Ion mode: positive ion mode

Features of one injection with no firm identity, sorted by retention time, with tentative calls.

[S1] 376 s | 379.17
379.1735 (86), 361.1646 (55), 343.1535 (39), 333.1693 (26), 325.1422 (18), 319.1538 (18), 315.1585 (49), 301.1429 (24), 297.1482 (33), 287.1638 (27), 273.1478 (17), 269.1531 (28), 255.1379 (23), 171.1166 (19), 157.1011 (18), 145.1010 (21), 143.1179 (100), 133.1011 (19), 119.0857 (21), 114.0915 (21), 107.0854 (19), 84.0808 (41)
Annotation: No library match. Formula: undetermined. By mass alone: 171.1166 C13H15+, 157.1011 C12H13+, 143.1179 C7H15N2O+, 119.0857 C9H11+, 114.0915 C6H12NO+, 107.0854 C8H11+, 84.0808 C5H10N+. Possible markers: 84.0808 (lysine or pipecolate immonium).

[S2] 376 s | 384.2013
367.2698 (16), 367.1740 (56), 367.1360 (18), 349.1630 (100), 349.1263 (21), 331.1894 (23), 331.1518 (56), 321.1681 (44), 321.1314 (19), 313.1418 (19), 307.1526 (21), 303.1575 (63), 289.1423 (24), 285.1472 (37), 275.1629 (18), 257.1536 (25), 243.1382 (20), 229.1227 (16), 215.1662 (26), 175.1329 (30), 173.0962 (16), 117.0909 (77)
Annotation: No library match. Formula: undetermined. By mass alone: 117.0909 C6H13O2+.

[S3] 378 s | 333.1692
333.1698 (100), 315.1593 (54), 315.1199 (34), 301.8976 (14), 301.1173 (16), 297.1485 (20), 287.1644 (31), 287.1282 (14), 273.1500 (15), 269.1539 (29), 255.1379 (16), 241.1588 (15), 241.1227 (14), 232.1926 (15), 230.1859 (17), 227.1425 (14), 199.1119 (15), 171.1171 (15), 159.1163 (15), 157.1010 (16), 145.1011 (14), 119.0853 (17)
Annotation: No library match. Formula: undetermined. By mass alone: 171.1171 C13H15+, 159.1163 C12H15+, 157.1010 C12H13+, 119.0853 C9H11+.

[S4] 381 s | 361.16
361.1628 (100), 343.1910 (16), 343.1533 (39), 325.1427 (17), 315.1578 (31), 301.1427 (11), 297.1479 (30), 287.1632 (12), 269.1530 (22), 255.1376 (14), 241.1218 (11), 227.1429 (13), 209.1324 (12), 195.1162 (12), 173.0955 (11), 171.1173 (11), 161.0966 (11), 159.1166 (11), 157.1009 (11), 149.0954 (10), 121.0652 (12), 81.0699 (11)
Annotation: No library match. Formula: undetermined. By mass alone: 159.1166 C12H15+, 157.1009 C12H13+, 121.0652 C8H9O+, 81.0699 C6H9+.

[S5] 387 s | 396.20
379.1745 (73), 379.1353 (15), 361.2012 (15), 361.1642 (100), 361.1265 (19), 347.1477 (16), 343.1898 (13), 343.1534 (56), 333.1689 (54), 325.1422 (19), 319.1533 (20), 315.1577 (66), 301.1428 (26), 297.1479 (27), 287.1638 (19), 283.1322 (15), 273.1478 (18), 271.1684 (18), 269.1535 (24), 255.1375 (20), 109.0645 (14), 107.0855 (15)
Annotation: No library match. Formula: undetermined. By mass alone: 109.0645 C7H9O+, 107.0855 C8H11+.

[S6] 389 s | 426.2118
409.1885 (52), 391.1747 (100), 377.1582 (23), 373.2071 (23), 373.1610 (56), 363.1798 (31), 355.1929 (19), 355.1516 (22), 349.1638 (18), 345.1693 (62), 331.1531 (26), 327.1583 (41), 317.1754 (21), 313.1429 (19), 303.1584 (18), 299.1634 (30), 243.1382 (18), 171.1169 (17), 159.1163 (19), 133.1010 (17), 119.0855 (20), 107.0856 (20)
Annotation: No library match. Formula: undetermined. By mass alone: 171.1169 C13H15+, 159.1163 C12H15+, 119.0855 C9H11+, 107.0856 C8H11+.

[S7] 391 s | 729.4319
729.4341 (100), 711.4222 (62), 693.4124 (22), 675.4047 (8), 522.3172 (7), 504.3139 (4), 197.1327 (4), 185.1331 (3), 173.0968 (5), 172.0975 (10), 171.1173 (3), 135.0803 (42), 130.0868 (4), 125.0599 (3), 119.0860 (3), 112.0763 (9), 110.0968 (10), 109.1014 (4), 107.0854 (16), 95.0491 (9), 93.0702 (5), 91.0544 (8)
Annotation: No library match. Formula: undetermined. By mass alone: 135.0803 C9H11O+, 125.0599 C7H9O2+, 110.0968 C7H12N+, 109.1014 C8H13+, 107.0854 C8H11+, 95.0491 C6H7O+, 93.0702 C7H9+, 91.0544 C7H7+.

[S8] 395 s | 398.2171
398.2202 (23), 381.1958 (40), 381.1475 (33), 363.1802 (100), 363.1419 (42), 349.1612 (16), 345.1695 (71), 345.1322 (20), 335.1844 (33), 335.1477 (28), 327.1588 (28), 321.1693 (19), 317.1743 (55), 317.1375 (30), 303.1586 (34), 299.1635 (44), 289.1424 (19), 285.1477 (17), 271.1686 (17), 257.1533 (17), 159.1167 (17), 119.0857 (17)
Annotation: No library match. Formula: undetermined. By mass alone: 159.1167 C12H15+, 119.0857 C9H11+.

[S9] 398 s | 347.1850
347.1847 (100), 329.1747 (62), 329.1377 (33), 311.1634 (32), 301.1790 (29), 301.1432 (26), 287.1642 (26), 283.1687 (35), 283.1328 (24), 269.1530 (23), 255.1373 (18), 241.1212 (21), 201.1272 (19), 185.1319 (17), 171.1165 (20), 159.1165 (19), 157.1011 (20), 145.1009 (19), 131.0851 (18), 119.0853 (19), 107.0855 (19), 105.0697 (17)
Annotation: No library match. Formula: undetermined. By mass alone: 171.1165 C13H15+, 159.1165 C12H15+, 157.1011 C12H13+, 131.0851 C10H11+, 119.0853 C9H11+, 107.0855 C8H11+, 105.0697 C8H9+.

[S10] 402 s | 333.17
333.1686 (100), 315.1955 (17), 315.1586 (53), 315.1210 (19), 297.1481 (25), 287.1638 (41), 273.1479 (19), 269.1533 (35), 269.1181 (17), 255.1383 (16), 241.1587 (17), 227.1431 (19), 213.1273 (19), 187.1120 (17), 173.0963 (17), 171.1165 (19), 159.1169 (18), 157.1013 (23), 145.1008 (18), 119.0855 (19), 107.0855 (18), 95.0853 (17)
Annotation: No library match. Formula: undetermined. By mass alone: 171.1165 C13H15+, 159.1169 C12H15+, 157.1013 C12H13+, 119.0855 C9H11+, 107.0855 C8H11+, 95.0853 C7H11+.

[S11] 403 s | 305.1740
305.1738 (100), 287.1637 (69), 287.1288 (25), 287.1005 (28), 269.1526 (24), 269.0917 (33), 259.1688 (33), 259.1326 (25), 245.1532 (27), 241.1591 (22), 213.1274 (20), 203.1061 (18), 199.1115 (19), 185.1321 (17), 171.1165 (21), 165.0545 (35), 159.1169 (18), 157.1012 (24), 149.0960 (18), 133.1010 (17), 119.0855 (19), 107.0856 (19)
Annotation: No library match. Formula: undetermined. By mass alone: 171.1165 C13H15+, 159.1169 C12H15+, 157.1012 C12H13+, 149.0960 C10H13O+, 119.0855 C9H11+, 107.0856 C8H11+.

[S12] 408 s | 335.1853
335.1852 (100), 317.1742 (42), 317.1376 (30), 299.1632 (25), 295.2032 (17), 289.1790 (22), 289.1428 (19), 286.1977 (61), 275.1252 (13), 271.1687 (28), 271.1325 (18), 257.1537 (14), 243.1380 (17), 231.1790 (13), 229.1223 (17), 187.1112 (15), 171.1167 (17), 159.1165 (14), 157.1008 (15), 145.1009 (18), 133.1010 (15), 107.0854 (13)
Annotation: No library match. Formula: undetermined. By mass alone: 171.1167 C13H15+, 159.1165 C12H15+, 157.1008 C12H13+, 107.0854 C8H11+.

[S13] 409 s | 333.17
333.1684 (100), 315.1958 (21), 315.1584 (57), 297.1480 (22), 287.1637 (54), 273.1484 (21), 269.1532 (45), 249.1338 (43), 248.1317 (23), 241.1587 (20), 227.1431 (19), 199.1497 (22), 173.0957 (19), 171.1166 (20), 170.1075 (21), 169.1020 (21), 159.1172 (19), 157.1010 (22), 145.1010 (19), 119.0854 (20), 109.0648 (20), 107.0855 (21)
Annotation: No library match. Formula: undetermined. By mass alone: 171.1166 C13H15+, 159.1172 C12H15+, 157.1010 C12H13+, 119.0854 C9H11+, 109.0648 C7H9O+, 107.0855 C8H11+.

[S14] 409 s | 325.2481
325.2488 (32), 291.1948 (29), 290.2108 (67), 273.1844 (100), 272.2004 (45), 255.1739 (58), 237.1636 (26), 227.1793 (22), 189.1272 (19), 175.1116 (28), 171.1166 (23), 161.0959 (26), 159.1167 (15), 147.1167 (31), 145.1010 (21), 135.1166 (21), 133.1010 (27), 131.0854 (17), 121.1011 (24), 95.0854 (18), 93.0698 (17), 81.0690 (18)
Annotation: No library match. Formula: undetermined. By mass alone: 159.1167 C12H15+, 147.1167 C11H15+, 135.1166 C10H15+, 131.0854 C10H11+, 121.1011 C9H13+, 95.0854 C7H11+, 93.0698 C7H9+.

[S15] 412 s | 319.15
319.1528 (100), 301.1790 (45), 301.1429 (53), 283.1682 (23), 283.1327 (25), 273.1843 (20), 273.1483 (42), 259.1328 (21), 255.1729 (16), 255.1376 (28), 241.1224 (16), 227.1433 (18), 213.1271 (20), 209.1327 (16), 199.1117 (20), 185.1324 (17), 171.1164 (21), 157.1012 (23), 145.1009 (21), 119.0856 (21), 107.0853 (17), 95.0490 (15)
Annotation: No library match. Formula: undetermined. By mass alone: 157.1012 C12H13+, 119.0856 C9H11+, 107.0853 C8H11+, 95.0490 C6H7O+.

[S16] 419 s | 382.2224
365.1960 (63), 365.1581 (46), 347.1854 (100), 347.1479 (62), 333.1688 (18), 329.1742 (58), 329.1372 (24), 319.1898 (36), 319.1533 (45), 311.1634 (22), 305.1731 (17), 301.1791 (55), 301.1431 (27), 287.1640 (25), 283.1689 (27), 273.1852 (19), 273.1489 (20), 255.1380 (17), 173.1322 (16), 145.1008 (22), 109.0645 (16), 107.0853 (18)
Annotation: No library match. Formula: undetermined. By mass alone: 173.1322 C13H17+, 109.0645 C7H9O+, 107.0853 C8H11+.

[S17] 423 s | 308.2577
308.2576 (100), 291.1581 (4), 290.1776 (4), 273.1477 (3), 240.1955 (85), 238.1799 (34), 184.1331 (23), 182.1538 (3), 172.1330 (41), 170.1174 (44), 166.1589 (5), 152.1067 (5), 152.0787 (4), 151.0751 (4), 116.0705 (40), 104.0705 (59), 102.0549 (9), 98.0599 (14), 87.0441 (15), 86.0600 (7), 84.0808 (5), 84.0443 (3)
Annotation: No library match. Formula: undetermined. By mass alone: 172.1330 C9H18NO2+, 170.1174 C9H16NO2+, 166.1589 C11H20N+, 152.1067 C9H14NO+, 116.0705 C5H10NO2+, 104.0705 C4H10NO2+, 102.0549 C4H8NO2+, 98.0599 C5H8NO+, 87.0441 C4H7O2+, 86.0600 C4H8NO+, 84.0808 C5H10N+.

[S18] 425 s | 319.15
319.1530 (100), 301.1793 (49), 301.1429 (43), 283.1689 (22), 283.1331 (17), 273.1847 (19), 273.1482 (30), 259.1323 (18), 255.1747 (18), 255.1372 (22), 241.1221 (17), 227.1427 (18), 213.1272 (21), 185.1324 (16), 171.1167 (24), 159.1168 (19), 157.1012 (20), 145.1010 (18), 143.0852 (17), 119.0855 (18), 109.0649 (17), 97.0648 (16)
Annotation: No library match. Formula: undetermined. By mass alone: 159.1168 C12H15+, 157.1012 C12H13+, 143.0852 C11H11+, 119.0855 C9H11+, 109.0649 C7H9O+, 97.0648 C6H9O+.

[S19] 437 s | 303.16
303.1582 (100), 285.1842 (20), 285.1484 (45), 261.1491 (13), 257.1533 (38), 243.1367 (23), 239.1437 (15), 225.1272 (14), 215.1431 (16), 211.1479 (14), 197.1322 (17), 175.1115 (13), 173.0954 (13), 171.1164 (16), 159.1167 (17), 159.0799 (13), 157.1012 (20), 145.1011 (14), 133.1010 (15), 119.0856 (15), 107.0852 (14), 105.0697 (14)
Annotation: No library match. Formula: undetermined. By mass alone: 171.1164 C13H15+, 159.1167 C12H15+, 157.1012 C12H13+, 119.0856 C9H11+, 107.0852 C8H11+, 105.0697 C8H9+.

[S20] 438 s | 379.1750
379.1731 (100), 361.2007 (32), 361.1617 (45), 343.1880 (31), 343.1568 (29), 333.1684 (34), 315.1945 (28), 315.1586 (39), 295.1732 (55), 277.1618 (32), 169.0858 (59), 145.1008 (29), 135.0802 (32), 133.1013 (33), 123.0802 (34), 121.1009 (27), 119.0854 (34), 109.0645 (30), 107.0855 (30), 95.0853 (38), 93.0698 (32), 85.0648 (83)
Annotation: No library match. Formula: undetermined. By mass alone: 169.0858 C9H13O3+, 135.0802 C9H11O+, 123.0802 C8H11O+, 121.1009 C9H13+, 119.0854 C9H11+, 109.0645 C7H9O+, 107.0855 C8H11+, 95.0853 C7H11+, 93.0698 C7H9+, 85.0648 C5H9O+.

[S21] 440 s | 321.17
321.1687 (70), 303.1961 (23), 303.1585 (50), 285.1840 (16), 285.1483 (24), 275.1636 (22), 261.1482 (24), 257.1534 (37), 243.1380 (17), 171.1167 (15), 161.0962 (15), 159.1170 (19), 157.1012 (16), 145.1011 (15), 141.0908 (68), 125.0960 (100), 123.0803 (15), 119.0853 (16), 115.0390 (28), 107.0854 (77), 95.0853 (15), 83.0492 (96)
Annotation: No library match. Formula: undetermined. By mass alone: 171.1167 C13H15+, 159.1170 C12H15+, 157.1012 C12H13+, 141.0908 C8H13O2+, 125.0960 C8H13O+, 123.0803 C8H11O+, 119.0853 C9H11+, 115.0390 C5H7O3+, 107.0854 C8H11+, 95.0853 C7H11+, 83.0492 C5H7O+.

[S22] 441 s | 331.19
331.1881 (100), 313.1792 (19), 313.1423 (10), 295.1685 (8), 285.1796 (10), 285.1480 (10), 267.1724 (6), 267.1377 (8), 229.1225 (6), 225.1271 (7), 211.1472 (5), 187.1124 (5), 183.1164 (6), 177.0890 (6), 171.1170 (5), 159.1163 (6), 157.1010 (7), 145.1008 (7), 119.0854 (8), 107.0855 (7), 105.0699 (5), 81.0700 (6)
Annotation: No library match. Formula: undetermined. By mass alone: 171.1170 C13H15+, 159.1163 C12H15+, 157.1010 C12H13+, 119.0854 C9H11+, 107.0855 C8H11+, 105.0699 C8H9+, 81.0700 C6H9+.
